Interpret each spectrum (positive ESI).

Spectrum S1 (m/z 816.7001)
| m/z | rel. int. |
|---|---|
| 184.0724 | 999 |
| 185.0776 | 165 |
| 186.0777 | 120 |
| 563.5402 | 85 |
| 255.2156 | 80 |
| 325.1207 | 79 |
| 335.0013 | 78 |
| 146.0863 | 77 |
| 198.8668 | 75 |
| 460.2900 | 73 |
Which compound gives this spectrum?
A weak lead: SM 42:1;O2, C47H95N2O6P, [M+H]+. What was isolated is the M+1 isotope of that ion. Eluted at 8.1 min.

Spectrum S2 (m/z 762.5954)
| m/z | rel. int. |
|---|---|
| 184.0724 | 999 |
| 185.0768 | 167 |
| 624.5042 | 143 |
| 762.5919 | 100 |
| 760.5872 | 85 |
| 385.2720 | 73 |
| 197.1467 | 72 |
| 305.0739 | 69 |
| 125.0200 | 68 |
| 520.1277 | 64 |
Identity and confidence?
Likely the lipid PC 34:0 (C42H84NO8P, [M+H]+). Eluted at 9.1 min.
Peak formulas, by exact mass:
  184.0724 = C5H15NO4P+

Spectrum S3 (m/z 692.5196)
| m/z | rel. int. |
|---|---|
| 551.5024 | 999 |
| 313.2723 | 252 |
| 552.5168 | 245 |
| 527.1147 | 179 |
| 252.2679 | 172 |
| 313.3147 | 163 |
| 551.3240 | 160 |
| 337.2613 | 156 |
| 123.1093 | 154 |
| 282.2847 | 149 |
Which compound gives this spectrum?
Best ion formula, uncertain: C37H75NO8P+. Eluted at 9.2 min.

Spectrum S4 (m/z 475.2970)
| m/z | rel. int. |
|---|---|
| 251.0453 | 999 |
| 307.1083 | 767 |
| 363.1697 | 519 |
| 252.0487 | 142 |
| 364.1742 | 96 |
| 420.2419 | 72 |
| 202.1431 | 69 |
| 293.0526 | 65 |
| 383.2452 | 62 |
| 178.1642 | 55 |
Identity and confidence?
Likely formula C28H43O4P ([M+H]+, ion C28H44O4P+). A better scan would help confirm this. Eluted at 8.2 min.
Possible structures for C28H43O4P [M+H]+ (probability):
  CC(C)(C)CC(C)(C)c1ccc(OP(=O)(O)Oc2ccc(C(C)(C)CC(C)(C)C)cc2)cc1 21%
  bis(4-tert-butylphenyl) 2-ethylhexyl phosphate, CCCCC(CC)COP(=O)(Oc1ccc(C(C)(C)C)cc1)Oc1ccc(C(C)(C)C)cc1 13%
  something else 66%
Peak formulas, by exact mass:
  363.1697 = C20H28O4P+
  307.1083 = C16H20O4P+
  251.0453 = C12H12O4P+

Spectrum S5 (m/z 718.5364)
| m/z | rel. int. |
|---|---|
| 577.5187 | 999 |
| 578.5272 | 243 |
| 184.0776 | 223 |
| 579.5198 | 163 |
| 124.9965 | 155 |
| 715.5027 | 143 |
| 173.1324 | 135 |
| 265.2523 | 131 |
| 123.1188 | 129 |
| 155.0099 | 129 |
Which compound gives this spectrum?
Best ion formula, uncertain: C39H77NO8P+. Class: Glycerophospholipids. Eluted at 7.6 min.
Peak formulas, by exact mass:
  578.5272 = C33H73NO4P+
  577.5187 = C37H69O4+
  265.2523 = C18H33O+
  173.1324 = C13H17+
  155.0099 = C3H8O5P+

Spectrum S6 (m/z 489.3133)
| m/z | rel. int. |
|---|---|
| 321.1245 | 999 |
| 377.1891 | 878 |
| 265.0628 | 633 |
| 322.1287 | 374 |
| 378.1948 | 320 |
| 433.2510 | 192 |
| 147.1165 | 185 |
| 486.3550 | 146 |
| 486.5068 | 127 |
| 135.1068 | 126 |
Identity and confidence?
Best ion formula, uncertain: C29H46O4P+. Eluted at 9.9 min.
Peak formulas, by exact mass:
  433.2510 = C25H38O4P+ loss of C4H8
  377.1891 = C21H30O4P+
  321.1245 = C17H22O4P+
  147.1165 = C11H15+

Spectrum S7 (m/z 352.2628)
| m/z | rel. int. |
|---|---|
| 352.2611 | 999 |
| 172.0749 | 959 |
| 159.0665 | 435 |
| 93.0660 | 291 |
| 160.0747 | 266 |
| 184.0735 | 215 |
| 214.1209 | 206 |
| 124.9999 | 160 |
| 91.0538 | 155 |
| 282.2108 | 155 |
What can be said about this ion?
Composition C24H34NO+; not identified further. Eluted at 7.5 min.

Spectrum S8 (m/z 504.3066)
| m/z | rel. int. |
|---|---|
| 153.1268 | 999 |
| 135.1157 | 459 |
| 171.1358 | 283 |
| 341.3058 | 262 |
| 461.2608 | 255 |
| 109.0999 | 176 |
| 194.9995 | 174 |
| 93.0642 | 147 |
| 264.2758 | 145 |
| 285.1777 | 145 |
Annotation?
Likely the lipid LPE 18:0 (C23H48NO7P, [M+Na]+). A better scan would help confirm this. Eluted at 7.3 min.
Peak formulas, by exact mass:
  461.2608 = C21H43NaO7P+ loss of C2H5N
  341.3058 = C21H41O3+
  153.1268 = C10H17O+

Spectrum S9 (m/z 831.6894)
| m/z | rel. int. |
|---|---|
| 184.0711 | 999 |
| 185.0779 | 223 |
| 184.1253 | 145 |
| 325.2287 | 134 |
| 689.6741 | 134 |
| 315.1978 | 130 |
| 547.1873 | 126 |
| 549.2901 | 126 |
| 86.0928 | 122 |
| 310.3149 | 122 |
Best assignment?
Best ion formula, uncertain: C47H96N2O7P+. A better scan would help confirm this. Eluted at 7.5 min.

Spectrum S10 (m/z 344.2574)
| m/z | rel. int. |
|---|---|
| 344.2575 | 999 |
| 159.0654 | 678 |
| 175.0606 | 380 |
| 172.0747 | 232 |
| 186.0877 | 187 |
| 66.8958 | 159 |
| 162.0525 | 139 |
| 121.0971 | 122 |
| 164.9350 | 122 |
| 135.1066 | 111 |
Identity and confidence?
Best ion formula, uncertain: C22H34NO2+. Much of the strong signal is not assigned to this ion. Eluted at 7.8 min.

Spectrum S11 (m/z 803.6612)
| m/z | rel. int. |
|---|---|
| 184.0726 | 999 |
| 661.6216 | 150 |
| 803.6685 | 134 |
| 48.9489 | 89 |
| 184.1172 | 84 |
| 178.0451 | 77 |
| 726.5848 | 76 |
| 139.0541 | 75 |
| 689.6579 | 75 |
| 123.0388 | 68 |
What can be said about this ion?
A weak lead: SM 40:1;O3, C45H91N2O7P, [M+H]+. Eluted at 8.7 min.
Peak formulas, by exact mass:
  803.6685 = C45H92N2O7P+ (precursor)
  726.5848 = C42H81NO6P+ loss of C3H11NO
  184.0726 = C5H15NO4P+
  139.0541 = C11H7+
  123.0388 = C2H7N2O4+

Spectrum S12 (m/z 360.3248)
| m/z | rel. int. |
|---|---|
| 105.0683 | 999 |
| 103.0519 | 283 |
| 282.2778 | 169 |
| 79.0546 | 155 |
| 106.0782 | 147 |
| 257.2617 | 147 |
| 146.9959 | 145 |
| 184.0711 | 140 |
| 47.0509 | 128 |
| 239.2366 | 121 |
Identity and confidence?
Likely formula C24H41NO ([M+H]+, ion C24H42NO+). Much of the strong signal is not assigned to this ion. Eluted at 9.4 min.

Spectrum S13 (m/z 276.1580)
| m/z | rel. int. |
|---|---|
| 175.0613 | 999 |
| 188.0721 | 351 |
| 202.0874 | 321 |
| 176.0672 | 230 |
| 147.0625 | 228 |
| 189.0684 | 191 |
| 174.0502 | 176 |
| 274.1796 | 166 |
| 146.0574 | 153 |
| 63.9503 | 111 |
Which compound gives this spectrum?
Best ion formula, uncertain: C16H22NO3+. Eluted at 8.6 min.

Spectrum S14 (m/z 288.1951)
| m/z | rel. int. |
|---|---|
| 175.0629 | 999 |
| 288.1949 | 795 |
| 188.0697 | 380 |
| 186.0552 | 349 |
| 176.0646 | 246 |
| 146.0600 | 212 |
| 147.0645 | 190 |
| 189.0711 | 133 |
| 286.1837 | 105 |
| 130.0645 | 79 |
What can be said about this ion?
Composition C18H26NO2+; not identified further. A better scan would help confirm this. Eluted at 8.2 min.
Peak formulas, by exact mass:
  288.1949 = C18H26NO2+ (precursor)
  188.0697 = C11H10NO2+
  146.0600 = C9H8NO+
  130.0645 = C9H8N+

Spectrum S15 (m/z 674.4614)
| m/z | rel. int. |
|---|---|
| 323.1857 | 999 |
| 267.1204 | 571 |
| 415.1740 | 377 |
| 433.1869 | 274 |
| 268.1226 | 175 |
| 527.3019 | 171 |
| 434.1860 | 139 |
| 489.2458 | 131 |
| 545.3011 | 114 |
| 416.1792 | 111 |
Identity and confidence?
Likely CC(C)(C)c1cc(CCC(=O)OCC(CO)(CO)COC(=O)CCc2cc(C(C)(C)C)c(O)c(C(C)(C)C)c2)cc(C(C)(C)C)c1O (C39H60O8, [M+NH4]+). Eluted at 8.5 min.

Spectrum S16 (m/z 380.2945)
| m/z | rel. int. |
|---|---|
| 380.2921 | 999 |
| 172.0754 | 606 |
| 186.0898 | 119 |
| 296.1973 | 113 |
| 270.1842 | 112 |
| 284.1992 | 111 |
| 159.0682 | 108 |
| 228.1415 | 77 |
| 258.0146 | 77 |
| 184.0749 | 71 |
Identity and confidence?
Best ion formula, uncertain: C26H38NO+. Eluted at 8.2 min.
Peak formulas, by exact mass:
  380.2921 = C26H38NO+ (precursor)
  284.1992 = C19H26NO+ loss of C7H12
  270.1842 = C18H24NO+
  186.0898 = C12H12NO+
  184.0749 = C12H10NO+
  172.0754 = C11H10NO+

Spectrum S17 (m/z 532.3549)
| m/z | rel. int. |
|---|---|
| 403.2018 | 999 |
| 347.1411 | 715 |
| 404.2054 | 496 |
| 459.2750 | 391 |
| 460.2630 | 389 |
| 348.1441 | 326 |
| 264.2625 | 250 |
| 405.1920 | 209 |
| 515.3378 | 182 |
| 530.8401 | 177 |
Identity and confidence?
Best ion formula, uncertain: C33H46N3O3+. A better scan would help confirm this. Eluted at 9.6 min.

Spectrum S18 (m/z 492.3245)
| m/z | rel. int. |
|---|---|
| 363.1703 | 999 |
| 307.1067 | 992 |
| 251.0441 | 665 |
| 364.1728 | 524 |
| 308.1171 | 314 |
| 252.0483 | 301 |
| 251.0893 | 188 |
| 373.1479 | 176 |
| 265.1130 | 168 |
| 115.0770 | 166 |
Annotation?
Best ion formula, uncertain: C30H42N3O3+. A better scan would help confirm this. Eluted at 8.2 min.
Peak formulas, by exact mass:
  363.1703 = C22H23N2O3+
  307.1067 = C18H15N2O3+

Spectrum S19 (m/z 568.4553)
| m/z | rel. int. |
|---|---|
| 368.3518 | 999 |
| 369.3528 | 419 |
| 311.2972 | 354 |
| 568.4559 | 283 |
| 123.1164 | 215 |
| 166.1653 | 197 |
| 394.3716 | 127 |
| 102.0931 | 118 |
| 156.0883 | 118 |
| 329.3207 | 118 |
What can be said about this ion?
Best ion formula, uncertain: C33H62NO6+. A better scan would help confirm this. Eluted at 8.5 min.

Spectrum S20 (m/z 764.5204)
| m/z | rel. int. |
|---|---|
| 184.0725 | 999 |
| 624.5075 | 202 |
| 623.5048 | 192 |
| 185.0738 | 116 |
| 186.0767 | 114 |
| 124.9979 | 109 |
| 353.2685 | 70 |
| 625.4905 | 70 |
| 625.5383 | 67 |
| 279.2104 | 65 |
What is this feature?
Best ion formula, uncertain: C43H75NO8P+. Class: Glycerophospholipids. Eluted at 9.1 min.
Peak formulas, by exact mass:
  624.5075 = C37H71NO4P+
  623.5048 = C41H67O4+
  353.2685 = C21H37O4+
  184.0725 = C5H15NO4P+

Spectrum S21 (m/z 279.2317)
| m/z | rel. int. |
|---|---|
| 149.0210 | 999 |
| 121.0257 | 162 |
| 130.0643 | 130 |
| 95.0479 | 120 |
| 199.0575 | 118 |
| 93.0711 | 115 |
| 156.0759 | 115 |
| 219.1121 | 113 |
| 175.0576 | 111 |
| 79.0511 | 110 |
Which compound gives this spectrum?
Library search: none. No formula scored well. By mass alone: 93.0711 C7H9+. Eluted at 7.4 min.

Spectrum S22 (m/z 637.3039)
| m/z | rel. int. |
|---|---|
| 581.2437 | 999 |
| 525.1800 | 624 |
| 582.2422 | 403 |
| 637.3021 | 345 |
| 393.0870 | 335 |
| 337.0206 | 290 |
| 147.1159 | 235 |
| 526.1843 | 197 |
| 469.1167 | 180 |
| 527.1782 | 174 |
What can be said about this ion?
Best ion formula, uncertain: C23H46N6NaO13+. Eluted at 8.7 min.
Possible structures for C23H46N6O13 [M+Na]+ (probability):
  Neomycin, NCC1OC(OC2C(CO)OC(OC3C(O)C(N)CC(N)C3OC3OC(CN)C(O)C(O)C3N)C2O)C(N)C(O)C1O 10%
  something else 90%
Peak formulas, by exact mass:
  637.3021 = C23H46N6NaO13+ (precursor)
  581.2437 = C19H38N6NaO13+ loss of C4H8
  525.1800 = C15H30N6NaO13+
  469.1167 = C11H22N6NaO13+
  147.1159 = C11H15+

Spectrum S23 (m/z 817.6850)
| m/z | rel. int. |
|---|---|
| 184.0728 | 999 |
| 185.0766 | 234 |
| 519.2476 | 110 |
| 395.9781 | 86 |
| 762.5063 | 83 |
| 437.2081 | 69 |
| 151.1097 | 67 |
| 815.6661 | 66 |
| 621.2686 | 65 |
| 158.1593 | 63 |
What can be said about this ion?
Likely the lipid PC O-38:2 (C46H90NO7P, [M+NH4]+). A better scan would help confirm this. Eluted at 8.3 min.
Peak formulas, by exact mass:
  184.0728 = C5H15NO4P+

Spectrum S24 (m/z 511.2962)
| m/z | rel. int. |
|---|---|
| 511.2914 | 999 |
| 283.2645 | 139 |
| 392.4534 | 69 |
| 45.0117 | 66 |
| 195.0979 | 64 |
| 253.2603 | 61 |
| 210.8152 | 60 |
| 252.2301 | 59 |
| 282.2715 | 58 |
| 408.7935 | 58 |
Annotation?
Best ion formula, uncertain: C29H45NaO4P+. This ion alone may not settle the call. Eluted at 9.9 min.

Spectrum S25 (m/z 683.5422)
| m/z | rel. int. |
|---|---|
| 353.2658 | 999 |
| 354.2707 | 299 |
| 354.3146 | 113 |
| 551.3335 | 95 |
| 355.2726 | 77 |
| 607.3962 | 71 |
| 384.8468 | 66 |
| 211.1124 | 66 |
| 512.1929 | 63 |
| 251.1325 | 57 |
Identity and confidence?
Composition C38H76NaO8+; not identified further. A better scan would help confirm this. Eluted at 8.3 min.
Peak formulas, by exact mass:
  211.1124 = C15H15O+

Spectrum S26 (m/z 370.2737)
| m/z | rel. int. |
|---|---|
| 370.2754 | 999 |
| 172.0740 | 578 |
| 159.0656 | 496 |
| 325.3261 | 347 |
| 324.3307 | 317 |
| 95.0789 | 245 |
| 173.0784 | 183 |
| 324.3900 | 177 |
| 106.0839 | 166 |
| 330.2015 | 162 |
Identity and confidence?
Best ion formula, uncertain: C24H36NO2+. A better scan would help confirm this. Much of the strong signal is not assigned to this ion. Eluted at 8.0 min.

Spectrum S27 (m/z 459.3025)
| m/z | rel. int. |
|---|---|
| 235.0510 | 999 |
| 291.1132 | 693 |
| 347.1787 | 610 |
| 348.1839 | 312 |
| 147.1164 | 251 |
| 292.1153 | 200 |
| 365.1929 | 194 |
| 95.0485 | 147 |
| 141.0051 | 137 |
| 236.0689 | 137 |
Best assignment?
Likely formula C28H43O3P ([M+H]+, ion C28H44O3P+). Class: Benzene and substituted derivatives. A better scan would help confirm this. Eluted at 9.9 min.
Possible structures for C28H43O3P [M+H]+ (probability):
  bis(2,4-ditert-butylphenyl) hydrogen phosphite, CC(C)(C)c1ccc(OP(O)Oc2ccc(C(C)(C)C)cc2C(C)(C)C)c(C(C)(C)C)c1 44%
  bis(3,5-ditert-butylphenyl) hydrogen phosphite, CC(C)(C)c1cc(OP(O)Oc2cc(C(C)(C)C)cc(C(C)(C)C)c2)cc(C(C)(C)C)c1 3%
  bis(3,4-ditert-butylphenyl) hydrogen phosphite, CC(C)(C)c1ccc(OP(O)Oc2ccc(C(C)(C)C)c(C(C)(C)C)c2)cc1C(C)(C)C 3%
  something else 50%
Peak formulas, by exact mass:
  347.1787 = C20H28O3P+
  291.1132 = C16H20O3P+
  235.0510 = C12H12O3P+
  147.1164 = C11H15+

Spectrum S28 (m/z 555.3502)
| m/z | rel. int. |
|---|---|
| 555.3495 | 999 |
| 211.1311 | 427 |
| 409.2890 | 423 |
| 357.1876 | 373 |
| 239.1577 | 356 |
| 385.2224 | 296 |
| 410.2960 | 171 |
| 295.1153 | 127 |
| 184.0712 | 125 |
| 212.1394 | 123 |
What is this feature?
Composition C28H52NaO9+; not identified further. A better scan would help confirm this. Eluted at 8.1 min.

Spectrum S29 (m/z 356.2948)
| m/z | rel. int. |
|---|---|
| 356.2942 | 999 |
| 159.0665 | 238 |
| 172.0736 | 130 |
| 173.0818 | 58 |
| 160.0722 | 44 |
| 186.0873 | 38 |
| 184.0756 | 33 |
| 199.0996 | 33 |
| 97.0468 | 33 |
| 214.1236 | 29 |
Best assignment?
Best ion formula, uncertain: C24H38NO+. Eluted at 8.7 min.

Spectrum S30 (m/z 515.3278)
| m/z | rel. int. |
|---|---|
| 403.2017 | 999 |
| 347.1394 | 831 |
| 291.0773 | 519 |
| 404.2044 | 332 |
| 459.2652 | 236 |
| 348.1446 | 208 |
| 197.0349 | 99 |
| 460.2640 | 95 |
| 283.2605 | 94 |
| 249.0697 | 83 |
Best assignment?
Likely formula C31H47O4P ([M+H]+, ion C31H48O4P+). Eluted at 9.5 min.
Possible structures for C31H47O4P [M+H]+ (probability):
  CC(=O)CP(=O)(Oc1ccc(C(C)(C)C)cc1C(C)(C)C)Oc1ccc(C(C)(C)C)cc1C(C)(C)C (in silico) 6%
  CC(C)(C)c1cc2c(c(C(C)(C)C)c1)OP(=O)(O)Oc1c(cc(C(C)(C)C)cc1C(C)(C)C)CCC2 6%
  something else 88%
Peak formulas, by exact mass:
  459.2652 = C27H40O4P+ loss of C4H8
  403.2017 = C23H32O4P+
  347.1394 = C19H24O4P+
  291.0773 = C15H16O4P+
  197.0349 = C9H10O3P+

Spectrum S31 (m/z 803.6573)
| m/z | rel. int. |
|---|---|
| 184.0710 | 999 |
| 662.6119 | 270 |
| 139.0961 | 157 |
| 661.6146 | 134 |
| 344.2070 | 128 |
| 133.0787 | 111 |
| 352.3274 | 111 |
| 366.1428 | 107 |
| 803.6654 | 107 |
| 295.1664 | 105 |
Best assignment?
Best ion formula, uncertain: C45H92N2O7P+. A better scan would help confirm this. Eluted at 8.0 min.

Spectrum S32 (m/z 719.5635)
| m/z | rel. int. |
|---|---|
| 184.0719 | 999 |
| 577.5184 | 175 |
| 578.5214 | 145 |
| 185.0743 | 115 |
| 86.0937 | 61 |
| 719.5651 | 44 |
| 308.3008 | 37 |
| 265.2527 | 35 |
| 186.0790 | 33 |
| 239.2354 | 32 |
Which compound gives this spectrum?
Likely formula C39H79N2O7P ([M+H]+, ion C39H80N2O7P+). Eluted at 9.1 min.
Peak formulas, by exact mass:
  719.5651 = C39H80N2O7P+ (precursor)
  184.0719 = C5H15NO4P+

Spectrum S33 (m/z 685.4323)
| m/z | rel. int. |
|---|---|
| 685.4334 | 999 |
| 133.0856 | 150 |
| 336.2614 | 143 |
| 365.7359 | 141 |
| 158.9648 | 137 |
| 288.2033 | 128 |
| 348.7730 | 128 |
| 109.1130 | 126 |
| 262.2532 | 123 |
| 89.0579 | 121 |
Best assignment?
Best ion formula, uncertain: C42H63NaO4P+. This ion alone may not settle the call. Eluted at 9.4 min.

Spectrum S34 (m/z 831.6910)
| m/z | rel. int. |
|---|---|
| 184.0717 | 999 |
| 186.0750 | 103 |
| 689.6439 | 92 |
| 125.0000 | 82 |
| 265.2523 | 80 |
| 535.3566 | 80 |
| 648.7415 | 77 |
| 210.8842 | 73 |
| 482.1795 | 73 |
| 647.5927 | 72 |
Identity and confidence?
A weak lead: SM 42:1;O3, C47H95N2O7P, [M+H]+. Eluted at 8.0 min.
Peak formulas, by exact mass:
  648.7415 = C45H94N+
  265.2523 = C18H33O+
  125.0000 = C2H6O4P+

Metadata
Study organism: Homo sapiens
Mass spectrometer: maXis
Preparation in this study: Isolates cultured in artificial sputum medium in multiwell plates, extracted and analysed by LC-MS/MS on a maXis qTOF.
Material: culture
Medium: artificial sputum medium
Title: CF Strains ASM Media
Accession: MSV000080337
